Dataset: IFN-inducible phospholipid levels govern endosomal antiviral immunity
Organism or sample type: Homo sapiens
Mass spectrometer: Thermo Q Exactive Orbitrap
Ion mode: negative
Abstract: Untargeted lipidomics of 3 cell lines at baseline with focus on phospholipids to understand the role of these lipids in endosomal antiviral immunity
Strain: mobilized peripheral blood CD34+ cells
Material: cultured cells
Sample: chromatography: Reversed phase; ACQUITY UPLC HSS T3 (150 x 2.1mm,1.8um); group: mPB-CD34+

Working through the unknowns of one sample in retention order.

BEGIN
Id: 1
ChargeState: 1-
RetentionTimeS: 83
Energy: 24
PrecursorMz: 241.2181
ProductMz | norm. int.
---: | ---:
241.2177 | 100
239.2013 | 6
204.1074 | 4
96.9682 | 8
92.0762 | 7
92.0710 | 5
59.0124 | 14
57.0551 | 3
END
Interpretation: Tentative composition C15H29O2-. This scan alone may not settle the call.

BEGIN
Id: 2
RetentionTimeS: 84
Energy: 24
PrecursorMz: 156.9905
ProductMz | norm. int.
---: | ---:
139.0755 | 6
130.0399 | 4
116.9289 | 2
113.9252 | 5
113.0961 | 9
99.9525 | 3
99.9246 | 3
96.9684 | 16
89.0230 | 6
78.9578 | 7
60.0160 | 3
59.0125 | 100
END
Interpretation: Neutral losses: H3PO4 to 59.0125. The spectrum may be mixed.

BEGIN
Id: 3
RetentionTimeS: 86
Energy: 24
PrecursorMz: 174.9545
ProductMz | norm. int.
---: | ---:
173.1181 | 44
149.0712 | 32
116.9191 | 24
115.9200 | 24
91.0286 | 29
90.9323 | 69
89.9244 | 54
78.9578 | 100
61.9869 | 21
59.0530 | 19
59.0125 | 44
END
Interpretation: Likely inorganic or metal-containing ion. This scan alone may not settle the call.

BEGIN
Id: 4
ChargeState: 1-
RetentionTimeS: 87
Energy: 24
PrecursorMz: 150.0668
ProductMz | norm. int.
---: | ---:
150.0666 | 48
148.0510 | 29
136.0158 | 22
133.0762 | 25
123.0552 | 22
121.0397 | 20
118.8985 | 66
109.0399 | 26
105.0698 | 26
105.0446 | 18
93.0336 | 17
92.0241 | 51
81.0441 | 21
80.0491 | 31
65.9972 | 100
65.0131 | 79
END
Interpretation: Neutral losses: HCN to 123.0552, CH3NO to 105.0446.

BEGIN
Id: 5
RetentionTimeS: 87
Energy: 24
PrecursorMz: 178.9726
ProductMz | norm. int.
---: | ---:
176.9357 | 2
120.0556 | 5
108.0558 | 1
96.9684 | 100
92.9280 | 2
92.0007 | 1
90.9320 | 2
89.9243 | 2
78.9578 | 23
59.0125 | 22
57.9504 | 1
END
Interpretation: Likely salt cluster ion: C2H5O6PNa-.

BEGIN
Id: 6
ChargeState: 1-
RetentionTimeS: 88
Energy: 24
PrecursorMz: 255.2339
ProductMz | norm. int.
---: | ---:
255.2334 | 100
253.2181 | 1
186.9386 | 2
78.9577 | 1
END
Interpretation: The ion is C16H31O2-. This scan alone may not settle the call.

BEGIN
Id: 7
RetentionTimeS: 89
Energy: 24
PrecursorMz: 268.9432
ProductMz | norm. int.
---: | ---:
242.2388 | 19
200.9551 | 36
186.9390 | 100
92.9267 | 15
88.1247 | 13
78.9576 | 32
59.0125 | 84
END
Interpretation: Likely inorganic or metal-containing ion. The spectrum may be mixed.

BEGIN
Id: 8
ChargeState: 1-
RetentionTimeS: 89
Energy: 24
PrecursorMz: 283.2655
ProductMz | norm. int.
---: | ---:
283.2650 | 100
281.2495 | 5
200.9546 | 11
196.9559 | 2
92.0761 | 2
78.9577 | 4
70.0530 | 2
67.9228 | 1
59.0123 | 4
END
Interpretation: Ion C18H35O2-, likely [M-H]- of C18H36O2; structure open.

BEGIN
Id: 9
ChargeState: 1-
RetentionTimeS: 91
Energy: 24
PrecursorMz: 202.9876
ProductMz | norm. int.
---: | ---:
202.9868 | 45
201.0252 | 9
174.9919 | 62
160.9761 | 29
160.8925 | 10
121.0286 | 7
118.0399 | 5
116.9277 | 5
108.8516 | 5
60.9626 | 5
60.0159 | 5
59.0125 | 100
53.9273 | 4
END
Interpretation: Neutral losses: CO to 174.9919, C2H2O to 160.9761.

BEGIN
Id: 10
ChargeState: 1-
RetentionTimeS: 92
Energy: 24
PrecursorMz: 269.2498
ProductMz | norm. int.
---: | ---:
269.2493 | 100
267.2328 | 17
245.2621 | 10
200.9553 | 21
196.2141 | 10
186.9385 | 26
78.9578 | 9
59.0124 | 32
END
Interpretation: Tentative composition C17H33O2-. The spectrum may be mixed.

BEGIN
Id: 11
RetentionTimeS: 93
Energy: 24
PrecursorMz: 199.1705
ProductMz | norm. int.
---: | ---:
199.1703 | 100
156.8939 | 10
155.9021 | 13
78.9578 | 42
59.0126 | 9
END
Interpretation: Tentative composition C12H23O2-. This scan alone may not settle the call.

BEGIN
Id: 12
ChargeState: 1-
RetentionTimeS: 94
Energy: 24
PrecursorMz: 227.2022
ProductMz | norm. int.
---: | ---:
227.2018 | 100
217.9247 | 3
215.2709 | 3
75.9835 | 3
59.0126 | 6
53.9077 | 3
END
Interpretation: Tentative composition C14H27O2-. This scan alone may not settle the call.

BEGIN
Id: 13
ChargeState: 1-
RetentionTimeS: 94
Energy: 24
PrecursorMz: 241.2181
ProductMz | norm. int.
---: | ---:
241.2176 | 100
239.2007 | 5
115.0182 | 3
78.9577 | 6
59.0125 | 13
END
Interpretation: Tentative composition C15H29O2-. This scan alone may not settle the call.

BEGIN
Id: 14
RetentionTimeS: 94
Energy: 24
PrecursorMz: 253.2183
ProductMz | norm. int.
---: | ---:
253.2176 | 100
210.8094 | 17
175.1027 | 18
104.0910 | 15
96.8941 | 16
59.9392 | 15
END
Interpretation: Tentative composition C16H29O2-.

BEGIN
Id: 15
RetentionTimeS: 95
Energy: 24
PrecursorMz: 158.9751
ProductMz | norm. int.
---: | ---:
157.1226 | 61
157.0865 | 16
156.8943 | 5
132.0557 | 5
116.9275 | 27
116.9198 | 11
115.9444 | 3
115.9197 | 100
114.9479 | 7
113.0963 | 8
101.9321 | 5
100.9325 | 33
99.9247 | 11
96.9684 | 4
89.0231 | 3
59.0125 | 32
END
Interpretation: Likely inorganic or metal-containing ion.
